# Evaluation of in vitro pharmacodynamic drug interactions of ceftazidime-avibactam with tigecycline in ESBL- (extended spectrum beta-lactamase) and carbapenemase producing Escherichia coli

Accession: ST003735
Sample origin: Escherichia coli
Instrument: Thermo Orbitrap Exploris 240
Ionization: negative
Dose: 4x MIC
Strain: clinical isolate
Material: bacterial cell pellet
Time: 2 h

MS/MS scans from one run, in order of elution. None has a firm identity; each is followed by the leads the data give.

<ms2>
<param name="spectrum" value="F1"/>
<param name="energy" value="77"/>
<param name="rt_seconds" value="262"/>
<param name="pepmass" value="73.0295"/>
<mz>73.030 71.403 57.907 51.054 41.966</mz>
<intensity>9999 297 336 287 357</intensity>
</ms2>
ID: Composition C3H5O2-; not identified further.

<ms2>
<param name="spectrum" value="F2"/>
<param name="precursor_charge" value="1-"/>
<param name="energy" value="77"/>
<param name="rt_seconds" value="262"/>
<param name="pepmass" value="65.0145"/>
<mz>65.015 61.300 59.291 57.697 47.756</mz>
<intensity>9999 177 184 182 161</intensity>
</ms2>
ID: Composition C3HN2-; not identified further. This scan alone may not settle the call.

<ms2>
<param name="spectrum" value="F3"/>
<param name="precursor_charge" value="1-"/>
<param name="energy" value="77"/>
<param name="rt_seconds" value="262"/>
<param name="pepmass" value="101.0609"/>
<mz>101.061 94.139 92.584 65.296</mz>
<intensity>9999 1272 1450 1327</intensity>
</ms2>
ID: Ion formula probably C5H9O2-. This scan alone may not settle the call.

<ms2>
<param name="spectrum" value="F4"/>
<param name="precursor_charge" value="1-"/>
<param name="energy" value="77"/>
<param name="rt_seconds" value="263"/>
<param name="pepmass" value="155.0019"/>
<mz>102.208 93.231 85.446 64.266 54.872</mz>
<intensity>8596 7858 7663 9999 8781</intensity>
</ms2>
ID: Ion formula probably C3H7O5S-. This scan alone may not settle the call. Much of the strong signal is not assigned to this ion.

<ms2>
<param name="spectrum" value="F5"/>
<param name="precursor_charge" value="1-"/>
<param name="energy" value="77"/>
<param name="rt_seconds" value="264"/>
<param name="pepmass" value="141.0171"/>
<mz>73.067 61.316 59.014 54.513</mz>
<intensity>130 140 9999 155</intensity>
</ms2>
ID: Ion formula probably C4H6NaO4-. This ion alone may not settle the call. Confidence 0.87.
Peak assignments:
59.014 = C2H3O2- (C2H3NaO2 lost)

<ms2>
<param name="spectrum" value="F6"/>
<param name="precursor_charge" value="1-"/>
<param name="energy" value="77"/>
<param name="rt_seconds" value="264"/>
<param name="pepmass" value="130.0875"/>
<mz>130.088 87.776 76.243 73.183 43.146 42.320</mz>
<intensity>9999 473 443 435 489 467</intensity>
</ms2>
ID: Composition C6H12NO2-; not identified further. This scan alone may not settle the call.

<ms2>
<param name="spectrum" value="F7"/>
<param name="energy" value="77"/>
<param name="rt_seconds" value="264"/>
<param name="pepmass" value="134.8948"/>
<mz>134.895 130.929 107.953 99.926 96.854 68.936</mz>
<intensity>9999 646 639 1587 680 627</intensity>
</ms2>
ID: Likely inorganic or metal-containing ion. Confidence 0.65. The spectrum may be mixed.

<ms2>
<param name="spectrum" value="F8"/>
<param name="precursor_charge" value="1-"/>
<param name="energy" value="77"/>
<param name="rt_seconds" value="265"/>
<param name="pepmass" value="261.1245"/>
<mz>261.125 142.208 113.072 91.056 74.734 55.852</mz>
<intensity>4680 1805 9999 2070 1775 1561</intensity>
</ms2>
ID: [M-H]- of C14H18N2O3; probably Prolylyphenylalanine, O=C(O)C(Cc1ccccc1)NC(=O)C1CCCN1 or a near isomer. Class: Carboxylic acids and derivatives. Confidence 0.74.
Chance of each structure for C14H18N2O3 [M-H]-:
0.74 Prolylyphenylalanine, O=C(O)C(Cc1ccccc1)NC(=O)C1CCCN1
0.26 not listed
Peak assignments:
91.056 = C7H7-
113.072 = C5H9N2O-
261.125 = precursor

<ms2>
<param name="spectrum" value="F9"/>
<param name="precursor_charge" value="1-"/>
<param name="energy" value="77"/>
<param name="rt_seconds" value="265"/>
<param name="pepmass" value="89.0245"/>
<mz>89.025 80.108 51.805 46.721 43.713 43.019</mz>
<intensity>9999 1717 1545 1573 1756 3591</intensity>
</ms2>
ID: Composition C3H5O3-; not identified further. This scan alone may not settle the call.

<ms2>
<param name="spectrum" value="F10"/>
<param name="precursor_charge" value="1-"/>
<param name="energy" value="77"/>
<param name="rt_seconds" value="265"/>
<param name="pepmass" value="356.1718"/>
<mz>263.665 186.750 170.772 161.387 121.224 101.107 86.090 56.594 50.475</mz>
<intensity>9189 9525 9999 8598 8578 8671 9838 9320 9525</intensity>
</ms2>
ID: Ion formula probably C17H26NO7-. This scan alone may not settle the call. Much of the strong signal is not assigned to this ion.

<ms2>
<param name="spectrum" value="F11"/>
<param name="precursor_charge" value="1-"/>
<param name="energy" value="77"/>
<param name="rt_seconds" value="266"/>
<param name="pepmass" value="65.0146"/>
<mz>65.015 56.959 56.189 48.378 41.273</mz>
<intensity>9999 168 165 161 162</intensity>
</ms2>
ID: Ion formula probably C3HN2-. This scan alone may not settle the call.

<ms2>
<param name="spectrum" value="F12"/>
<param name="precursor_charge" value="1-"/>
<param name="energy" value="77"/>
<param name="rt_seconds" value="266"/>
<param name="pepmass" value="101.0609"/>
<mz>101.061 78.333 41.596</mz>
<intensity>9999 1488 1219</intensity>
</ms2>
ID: Ion formula probably C5H9O2-. This scan alone may not settle the call.

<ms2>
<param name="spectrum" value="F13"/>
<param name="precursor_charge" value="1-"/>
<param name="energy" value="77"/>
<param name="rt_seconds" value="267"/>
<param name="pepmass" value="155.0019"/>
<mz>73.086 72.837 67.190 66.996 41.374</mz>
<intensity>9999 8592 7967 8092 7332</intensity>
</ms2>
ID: Ion formula probably C3H7O5S-. This scan alone may not settle the call. Much of the strong signal is not assigned to this ion.

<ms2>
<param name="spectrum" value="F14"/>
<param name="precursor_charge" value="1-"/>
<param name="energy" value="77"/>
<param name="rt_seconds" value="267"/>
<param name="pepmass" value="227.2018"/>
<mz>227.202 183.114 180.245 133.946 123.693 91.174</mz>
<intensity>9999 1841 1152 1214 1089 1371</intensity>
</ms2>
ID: Ion formula probably C14H27O2-. This scan alone may not settle the call.

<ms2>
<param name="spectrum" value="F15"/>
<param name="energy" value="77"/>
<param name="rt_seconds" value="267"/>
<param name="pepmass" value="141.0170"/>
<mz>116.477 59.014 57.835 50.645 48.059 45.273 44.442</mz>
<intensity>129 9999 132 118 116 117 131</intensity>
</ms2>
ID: Ion formula probably C4H6NaO4-. This ion alone may not settle the call. Confidence 0.81.
Peak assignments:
59.014 = C2H3O2- (C2H3NaO2 lost)
